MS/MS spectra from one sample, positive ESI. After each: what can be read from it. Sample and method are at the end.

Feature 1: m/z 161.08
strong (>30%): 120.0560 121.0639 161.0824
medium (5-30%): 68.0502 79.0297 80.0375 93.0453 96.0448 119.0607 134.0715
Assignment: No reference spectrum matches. No formula scored well. Fragments with one fitting formula: 96.0448 C5H6NO+, 93.0453 C5H5N2+, 79.0297 C4H3N2+. Elutes at 9.3 min.

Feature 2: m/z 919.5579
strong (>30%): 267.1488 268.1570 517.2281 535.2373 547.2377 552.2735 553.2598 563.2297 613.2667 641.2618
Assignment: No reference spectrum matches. No formula scored well. Elutes at 9.3 min.

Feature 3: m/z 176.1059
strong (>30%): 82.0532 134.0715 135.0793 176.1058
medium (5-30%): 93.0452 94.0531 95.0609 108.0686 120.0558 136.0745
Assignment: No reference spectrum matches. No formula scored well. Fragments with one fitting formula: 134.0715 C7H8N3+, 120.0558 C6H6N3+. Elutes at 9.4 min.

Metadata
Organism: Euphorbiaceae
Instrument: Q-Exactive Plus
Preparation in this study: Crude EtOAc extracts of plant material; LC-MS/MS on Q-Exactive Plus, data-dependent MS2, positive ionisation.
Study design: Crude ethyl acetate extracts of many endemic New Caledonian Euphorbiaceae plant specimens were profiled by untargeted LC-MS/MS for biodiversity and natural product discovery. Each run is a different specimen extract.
Sample: material: plant crude extract; setting: New Caledonia; method: Q-Exactive Plus, ddMS2, positive mode; extract: ethyl acetate
Data set: New Caledonian Euphorbiaceae part2
MassIVE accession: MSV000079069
